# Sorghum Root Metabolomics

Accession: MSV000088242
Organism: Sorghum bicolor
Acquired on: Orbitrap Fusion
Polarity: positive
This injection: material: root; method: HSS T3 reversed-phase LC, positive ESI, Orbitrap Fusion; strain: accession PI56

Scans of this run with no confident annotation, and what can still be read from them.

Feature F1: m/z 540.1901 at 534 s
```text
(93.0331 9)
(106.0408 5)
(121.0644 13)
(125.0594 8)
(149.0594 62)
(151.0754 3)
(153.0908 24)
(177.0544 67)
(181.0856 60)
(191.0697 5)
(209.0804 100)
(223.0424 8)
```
By mass alone: 153.0908 C9H13O2+, 125.0594 C7H9O2+, 121.0644 C8H9O+, 93.0331 C6H5O+. Tentative formulas, best first: C19H35NNaO15+ (score 0.27, explains 86%).

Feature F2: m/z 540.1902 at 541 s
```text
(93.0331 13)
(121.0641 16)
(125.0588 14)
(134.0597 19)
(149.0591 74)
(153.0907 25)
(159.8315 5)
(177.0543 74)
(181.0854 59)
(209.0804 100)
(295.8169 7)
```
By mass alone: 153.0907 C9H13O2+, 121.0641 C8H9O+, 93.0331 C6H5O+.

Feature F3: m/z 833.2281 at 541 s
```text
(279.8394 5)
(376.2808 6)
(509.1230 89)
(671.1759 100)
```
Best ion formula, uncertain: C42H41O18+. A better scan would help confirm this.

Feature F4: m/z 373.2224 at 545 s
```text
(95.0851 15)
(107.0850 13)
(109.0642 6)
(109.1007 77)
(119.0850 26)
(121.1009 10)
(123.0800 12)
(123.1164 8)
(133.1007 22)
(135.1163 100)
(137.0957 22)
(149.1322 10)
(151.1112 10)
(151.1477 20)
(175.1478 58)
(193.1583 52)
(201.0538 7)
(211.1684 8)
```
Losses from the precursor: C6H12O6 to 193.1583. C19H33O7+; most likely C19H32O7 as [M+H]+. No structure assigned. Class: Fatty Acyls.
Structure candidates for C19H32O7 [M+H]+, most likely first: CC1=CC(=O)CC(C)(C)C1CCC(C)OC1OC(CO)C(O)C(O)C1O, p=0.12; none of these, p=0.88

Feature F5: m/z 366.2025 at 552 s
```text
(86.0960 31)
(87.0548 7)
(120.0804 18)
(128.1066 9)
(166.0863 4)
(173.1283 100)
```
[M+H]+ of C18H27N3O5; a weak lead is Ser-Leu-Phe, CC(C)CC(NC(=O)C(N)CO)C(=O)NC(Cc1ccccc1)C(=O)O or something close to it. Class: Polypeptides.
Structure candidates for C18H27N3O5 [M+H]+, most likely first: Ser-Leu-Phe, CC(C)CC(NC(=O)C(N)CO)C(=O)NC(Cc1ccccc1)C(=O)O, p=0.26; Ser-Ile-Phe, CCC(C)C(NC(=O)C(N)CO)C(=O)NC(Cc1ccccc1)C(=O)O, p=0.07; none of these, p=0.67

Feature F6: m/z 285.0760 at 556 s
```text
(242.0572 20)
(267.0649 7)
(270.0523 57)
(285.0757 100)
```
Losses from the precursor: H2O to 267.0649. [M+H]+ of C16H12O5; a weak lead is Acacetin, COc1ccc(-c2cc(=O)c3c(O)cc(O)cc3o2)cc1 or something close to it.
Structure candidates for C16H12O5 [M+H]+, most likely first: Acacetin, COc1ccc(-c2cc(=O)c3c(O)cc(O)cc3o2)cc1, p=0.21; Genkwanin, COc1cc(O)c2c(=O)cc(-c3ccc(O)cc3)oc2c1, p=0.08; none of these, p=0.71

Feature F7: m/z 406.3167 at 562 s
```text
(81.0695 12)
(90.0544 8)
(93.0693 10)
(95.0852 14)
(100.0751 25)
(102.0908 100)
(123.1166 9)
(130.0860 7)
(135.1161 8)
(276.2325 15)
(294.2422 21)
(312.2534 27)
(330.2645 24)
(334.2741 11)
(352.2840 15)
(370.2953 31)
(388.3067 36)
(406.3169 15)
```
Losses from the precursor: 2 H2O to 370.2953, 3 H2O to 352.2840. C21H44NO6+; most likely C21H43NO6 as [M+H]+. No structure assigned.

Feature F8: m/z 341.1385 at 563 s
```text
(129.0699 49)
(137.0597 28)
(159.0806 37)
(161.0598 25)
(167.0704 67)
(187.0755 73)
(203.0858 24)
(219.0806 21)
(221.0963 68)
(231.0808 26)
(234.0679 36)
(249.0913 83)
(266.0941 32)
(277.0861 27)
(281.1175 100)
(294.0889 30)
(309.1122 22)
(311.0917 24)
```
Losses from the precursor: CH4O to 309.1122, C2H4O2 to 281.1175. The ion is C20H21O5+.

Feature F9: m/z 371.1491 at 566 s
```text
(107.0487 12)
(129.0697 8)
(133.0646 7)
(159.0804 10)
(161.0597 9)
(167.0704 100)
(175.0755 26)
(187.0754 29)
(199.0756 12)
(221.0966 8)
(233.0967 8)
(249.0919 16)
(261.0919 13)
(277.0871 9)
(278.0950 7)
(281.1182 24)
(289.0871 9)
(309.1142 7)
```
Best ion formula, uncertain: C21H23O6+.
Structure candidates for C21H24O7 [M+H-H2O]+, most likely first: Simulanol, COc1cc(C2Oc3c(OC)cc(C=CCO)cc3C2CO)cc(OC)c1O, p=0.20; none of these, p=0.80

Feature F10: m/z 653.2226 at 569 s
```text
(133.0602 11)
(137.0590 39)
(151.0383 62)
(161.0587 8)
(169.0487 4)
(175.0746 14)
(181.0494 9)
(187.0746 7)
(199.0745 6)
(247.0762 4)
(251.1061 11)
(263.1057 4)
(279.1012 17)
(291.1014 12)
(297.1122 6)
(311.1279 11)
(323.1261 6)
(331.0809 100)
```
Best ion formula, uncertain: C34H37O13+.
Structure candidates for C34H38O14 [M+H-H2O]+, most likely first: COc1cc(C(=O)OCC2OC(Oc3ccc(C4OCC5C(c6ccc(O)c(OC)c6)OCC45)cc3OC)C(O)C(O)C2O)ccc1O, p=0.37; none of these, p=0.63

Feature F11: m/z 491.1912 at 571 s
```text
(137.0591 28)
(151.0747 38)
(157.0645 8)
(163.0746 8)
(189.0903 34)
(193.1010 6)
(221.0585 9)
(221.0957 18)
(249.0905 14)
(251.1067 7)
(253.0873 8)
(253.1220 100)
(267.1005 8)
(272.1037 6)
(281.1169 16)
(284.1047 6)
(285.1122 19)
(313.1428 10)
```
Best ion formula, uncertain: C25H31O10+.

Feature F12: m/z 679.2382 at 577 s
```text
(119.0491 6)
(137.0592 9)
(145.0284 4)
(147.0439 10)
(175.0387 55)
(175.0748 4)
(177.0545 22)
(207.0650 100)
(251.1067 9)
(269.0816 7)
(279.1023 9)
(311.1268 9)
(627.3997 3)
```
The ion is C36H39O13+. A better scan would help confirm this.

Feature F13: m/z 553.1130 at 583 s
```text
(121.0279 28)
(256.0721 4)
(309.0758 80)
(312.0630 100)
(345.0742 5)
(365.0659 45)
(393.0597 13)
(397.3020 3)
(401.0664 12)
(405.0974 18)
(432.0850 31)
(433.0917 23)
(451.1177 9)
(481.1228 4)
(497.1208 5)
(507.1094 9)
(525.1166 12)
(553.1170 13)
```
Losses from the precursor: CO to 525.1166. C31H21O10+; most likely C31H20O10 as [M+H]+. No structure assigned.

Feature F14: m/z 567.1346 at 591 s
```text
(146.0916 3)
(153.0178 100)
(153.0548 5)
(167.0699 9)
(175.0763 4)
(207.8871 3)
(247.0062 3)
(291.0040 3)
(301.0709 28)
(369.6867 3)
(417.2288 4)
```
Best ion formula, uncertain: C25H27O15+.

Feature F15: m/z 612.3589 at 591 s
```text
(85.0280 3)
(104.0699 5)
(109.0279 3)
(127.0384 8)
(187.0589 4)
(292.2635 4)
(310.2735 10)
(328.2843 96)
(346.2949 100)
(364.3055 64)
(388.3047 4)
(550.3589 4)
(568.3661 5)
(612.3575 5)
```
C28H54NO13+; most likely C28H53NO13 as [M+H]+. No structure assigned.
